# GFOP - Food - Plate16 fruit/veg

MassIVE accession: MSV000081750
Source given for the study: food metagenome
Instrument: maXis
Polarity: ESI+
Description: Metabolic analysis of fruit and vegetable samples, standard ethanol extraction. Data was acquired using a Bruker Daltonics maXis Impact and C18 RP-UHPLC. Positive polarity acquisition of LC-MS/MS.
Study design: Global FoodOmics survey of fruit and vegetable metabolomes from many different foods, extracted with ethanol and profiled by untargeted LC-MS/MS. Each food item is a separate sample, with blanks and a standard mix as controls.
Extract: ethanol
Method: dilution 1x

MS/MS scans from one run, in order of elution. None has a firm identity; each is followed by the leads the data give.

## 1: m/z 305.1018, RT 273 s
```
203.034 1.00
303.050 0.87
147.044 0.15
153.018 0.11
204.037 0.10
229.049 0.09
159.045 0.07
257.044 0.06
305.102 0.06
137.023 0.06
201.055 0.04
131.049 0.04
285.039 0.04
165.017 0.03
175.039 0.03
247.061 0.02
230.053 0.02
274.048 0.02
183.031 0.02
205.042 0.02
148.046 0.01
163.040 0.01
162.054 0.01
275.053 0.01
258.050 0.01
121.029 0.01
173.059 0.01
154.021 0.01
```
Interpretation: [M+H]+ of C16H16O6; best candidate, uncertain: Oxypeucedanin, CC(C)(O)C(O)COc1c2ccoc2cc2oc(=O)ccc12. Class: Coumarins and derivatives. Estimated probability 0.60.
Peak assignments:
131.049 C9H7O+ (C7H10O5 lost)
137.023 C7H5O3+ (C9H12O3 lost)
147.044 C9H7O2+ (C7H10O4 lost)
153.018 C7H5O4+ (C9H12O2 lost)
159.045 C10H7O2+ (C6H10O4 lost)
201.055 C12H9O3+ (C4H8O3 lost)
203.034 C11H7O4+ (C5H10O2 lost)
229.049 C13H9O4+ (C3H8O2 lost)
257.044 C14H9O5+ (C2H8O lost)
305.102 C16H17O6+ precursor
Ranked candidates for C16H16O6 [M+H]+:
Oxypeucedanin, CC(C)(O)C(O)COc1c2ccoc2cc2oc(=O)ccc12, p=0.60
other, p=0.40

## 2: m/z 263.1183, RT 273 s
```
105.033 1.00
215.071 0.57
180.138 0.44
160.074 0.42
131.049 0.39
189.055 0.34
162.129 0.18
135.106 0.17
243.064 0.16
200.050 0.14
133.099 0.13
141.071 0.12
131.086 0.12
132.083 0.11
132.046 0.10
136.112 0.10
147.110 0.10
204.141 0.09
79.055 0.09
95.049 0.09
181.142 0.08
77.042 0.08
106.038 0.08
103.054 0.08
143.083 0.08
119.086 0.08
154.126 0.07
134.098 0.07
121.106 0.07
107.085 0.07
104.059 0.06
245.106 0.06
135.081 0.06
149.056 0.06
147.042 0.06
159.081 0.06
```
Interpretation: Best ion formula, uncertain: C17H15N2O+.

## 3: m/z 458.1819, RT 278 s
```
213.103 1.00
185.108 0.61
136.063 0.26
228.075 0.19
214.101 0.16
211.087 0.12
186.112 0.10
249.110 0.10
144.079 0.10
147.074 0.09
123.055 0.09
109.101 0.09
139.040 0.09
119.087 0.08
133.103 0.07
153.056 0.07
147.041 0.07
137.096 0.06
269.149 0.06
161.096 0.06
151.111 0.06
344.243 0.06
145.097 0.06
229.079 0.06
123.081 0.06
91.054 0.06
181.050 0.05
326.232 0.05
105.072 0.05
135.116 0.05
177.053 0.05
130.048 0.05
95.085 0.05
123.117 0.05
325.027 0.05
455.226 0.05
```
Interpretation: C25H24N5O4+; most likely C25H23N5O4 as [M+H]+. No structure assigned. Class: Diazanaphthalenes. Estimated probability 0.77.
Peak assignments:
91.054 C7H7+
95.085 C7H11+
109.101 C8H13+
123.055 C6H7N2O+
123.081 C8H11O+
123.117 C9H15+
135.116 C10H15+
136.063 C5H6N5+
137.096 C9H13O+
139.040 C7H7O3+
145.097 C6H13N2O2+
151.111 C10H15O+
161.096 C11H13O+
185.108 C12H13N2+
211.087 C13H11N2O+
213.103 C13H13N2O+
Ranked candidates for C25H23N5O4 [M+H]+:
CC1(C)NC2N(C1=O)c1ccccc1C21CC2C(=O)NC(C)(O1)c1nc3ccccc3c(=O)n12, p=0.15
other, p=0.85
